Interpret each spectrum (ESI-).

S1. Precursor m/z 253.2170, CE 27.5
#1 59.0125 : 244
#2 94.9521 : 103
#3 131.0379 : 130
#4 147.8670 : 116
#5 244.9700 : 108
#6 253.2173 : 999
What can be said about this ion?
Likely formula C16H30O2 ([M-H]-, ion C16H29O2-).

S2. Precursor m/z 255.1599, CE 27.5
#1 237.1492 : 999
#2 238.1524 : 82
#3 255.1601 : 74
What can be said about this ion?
Likely formula C14H24O4 ([M-H]-, ion C14H23O4-). Class: Fatty Acyls. Estimated probability 0.95.
Peak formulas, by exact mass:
- 237.1492: C14H21O3- (loss of H2O)
- 255.1601: C14H23O4- precursor

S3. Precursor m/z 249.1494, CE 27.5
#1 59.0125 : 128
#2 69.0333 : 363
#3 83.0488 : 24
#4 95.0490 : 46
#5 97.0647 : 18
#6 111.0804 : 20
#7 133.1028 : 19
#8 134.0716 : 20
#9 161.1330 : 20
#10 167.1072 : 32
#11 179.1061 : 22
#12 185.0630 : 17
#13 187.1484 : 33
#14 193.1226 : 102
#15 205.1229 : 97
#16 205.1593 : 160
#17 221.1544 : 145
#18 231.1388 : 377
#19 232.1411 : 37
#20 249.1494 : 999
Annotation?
Ion formula probably C15H21O3-. This spectrum alone may not be enough to confirm it. Estimated probability 0.62.
Peak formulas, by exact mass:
- 133.1028: C10H13-
- 161.1330: C12H17- (loss of C3H4O3)
- 167.1072: C10H15O2- (loss of C5H6O)
- 205.1229: C13H17O2- (loss of C2H4O)
- 205.1593: C14H21O- (loss of CO2)
- 221.1544: C14H21O2- (loss of CO)
- 231.1388: C15H19O2- (loss of H2O)
- 249.1494: C15H21O3- precursor

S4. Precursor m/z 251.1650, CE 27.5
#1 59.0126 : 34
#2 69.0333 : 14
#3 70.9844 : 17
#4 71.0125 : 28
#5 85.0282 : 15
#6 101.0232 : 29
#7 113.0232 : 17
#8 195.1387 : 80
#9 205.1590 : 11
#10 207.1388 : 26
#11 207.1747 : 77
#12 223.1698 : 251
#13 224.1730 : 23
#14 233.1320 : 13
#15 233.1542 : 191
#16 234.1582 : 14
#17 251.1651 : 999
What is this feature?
Ion formula probably C15H23O3-. This spectrum alone may not be enough to confirm it.

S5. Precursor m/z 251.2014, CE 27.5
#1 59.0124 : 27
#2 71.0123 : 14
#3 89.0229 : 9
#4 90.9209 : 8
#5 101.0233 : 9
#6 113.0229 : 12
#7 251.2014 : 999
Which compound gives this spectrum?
Likely formula C16H28O2 ([M-H]-, ion C16H27O2-).

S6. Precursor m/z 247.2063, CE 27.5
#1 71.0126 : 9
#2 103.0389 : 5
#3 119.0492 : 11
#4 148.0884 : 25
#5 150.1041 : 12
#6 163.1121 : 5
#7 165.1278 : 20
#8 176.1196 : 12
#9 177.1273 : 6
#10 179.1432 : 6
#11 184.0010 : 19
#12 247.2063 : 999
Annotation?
Neutral losses: C5H8 to 179.1432.

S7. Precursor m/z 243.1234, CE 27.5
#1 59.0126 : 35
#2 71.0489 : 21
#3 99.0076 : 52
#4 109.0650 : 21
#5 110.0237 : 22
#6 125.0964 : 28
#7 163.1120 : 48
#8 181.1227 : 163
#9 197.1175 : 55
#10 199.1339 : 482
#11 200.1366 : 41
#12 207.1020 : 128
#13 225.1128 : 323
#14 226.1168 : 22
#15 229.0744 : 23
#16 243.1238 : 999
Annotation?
Neutral losses: H2O to 225.1128, 2 H2O to 207.1020, CO2 to 199.1339, CH2O2 to 197.1175.

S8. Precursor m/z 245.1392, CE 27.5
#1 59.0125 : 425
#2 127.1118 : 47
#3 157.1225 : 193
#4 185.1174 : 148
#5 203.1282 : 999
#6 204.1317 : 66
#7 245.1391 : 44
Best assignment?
Neutral losses: C2H2O to 203.1282, C2H4O2 to 185.1174.

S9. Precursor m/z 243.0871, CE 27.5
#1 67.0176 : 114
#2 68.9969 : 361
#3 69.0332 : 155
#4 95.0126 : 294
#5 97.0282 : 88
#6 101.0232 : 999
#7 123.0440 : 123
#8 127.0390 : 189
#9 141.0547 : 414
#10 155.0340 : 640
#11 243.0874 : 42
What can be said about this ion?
Ion formula probably C11H15O6-.

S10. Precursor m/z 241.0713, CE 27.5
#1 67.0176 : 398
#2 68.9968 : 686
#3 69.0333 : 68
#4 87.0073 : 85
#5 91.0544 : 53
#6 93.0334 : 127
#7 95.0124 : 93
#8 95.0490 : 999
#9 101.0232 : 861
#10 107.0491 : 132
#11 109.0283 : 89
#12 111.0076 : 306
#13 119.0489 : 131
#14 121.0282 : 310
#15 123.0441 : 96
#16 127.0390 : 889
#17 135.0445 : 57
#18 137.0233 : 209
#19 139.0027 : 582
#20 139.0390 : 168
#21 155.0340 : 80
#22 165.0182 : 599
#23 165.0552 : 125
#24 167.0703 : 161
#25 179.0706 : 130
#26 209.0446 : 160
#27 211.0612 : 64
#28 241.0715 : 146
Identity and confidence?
Neutral losses: CH4O to 209.0446, C2H2O3 to 167.0703.

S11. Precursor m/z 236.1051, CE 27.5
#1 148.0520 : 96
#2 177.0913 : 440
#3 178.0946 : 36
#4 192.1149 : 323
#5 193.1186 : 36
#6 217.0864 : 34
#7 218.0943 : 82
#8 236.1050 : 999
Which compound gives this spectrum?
Neutral losses: H2O to 218.0943, CO2 to 192.1149.

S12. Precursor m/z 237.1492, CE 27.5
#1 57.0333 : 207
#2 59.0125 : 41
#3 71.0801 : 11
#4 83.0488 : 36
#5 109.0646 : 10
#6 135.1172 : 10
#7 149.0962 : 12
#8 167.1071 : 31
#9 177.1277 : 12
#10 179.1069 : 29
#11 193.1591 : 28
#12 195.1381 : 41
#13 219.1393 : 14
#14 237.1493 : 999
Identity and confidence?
Neutral losses: C2H2O to 195.1381, CO2 to 193.1591.

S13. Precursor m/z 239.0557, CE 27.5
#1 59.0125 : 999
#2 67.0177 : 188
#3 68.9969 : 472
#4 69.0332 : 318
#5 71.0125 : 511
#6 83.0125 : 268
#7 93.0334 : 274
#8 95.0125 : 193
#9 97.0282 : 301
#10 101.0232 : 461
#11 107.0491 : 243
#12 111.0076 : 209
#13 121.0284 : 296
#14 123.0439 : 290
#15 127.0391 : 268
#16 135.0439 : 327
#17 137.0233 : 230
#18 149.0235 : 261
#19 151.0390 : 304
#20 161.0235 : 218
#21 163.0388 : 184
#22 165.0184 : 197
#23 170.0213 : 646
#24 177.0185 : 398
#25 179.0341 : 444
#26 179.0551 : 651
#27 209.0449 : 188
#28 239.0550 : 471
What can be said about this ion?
Neutral losses: CH2O to 209.0449, C2H4O2 to 179.0341.

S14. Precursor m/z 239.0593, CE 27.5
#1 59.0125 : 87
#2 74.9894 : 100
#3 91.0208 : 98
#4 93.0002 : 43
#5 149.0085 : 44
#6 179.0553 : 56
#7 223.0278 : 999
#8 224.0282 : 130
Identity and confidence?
Formula candidates: C11H12ClN2O2-, score 0.10.

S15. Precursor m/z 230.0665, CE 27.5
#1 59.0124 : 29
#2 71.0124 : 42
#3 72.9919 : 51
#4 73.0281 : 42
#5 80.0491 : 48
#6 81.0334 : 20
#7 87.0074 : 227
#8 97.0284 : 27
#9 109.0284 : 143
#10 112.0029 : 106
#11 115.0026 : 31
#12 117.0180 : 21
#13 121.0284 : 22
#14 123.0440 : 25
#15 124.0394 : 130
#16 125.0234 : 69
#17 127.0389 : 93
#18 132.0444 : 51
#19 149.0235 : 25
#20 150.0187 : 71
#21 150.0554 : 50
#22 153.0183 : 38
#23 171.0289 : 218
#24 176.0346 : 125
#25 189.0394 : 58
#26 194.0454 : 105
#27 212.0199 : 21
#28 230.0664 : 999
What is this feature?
Neutral losses: 2 H2O to 194.0454, 3 H2O to 176.0346.

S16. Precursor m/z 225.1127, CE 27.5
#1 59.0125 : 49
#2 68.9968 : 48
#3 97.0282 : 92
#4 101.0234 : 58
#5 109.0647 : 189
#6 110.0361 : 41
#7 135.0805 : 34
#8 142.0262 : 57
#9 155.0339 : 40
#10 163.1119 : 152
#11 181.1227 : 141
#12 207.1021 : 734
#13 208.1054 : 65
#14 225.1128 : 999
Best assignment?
Ion formula probably C12H17O4-. This spectrum alone may not be enough to confirm it.

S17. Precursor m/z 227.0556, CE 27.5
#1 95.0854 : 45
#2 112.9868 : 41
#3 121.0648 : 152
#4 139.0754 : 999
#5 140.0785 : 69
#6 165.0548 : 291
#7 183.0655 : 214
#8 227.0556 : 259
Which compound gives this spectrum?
Ion formula probably C10H11O6-. This spectrum alone may not be enough to confirm it.

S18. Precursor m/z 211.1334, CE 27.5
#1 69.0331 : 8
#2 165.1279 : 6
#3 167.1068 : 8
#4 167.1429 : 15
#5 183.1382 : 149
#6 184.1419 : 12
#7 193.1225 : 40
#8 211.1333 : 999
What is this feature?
Neutral losses: H2O to 193.1225, CO to 183.1382, CO2 to 167.1429.

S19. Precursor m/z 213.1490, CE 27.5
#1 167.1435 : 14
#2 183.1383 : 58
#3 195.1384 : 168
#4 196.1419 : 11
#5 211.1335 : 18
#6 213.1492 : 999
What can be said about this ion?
Neutral losses: H2O to 195.1384, CH2O to 183.1383.

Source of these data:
Species named by the depositors: Lonicera japonica
Instrument: Q Exactive
Dataset: Reference metabolome of Lonicera japonica, several tissues, redundant spectra removed
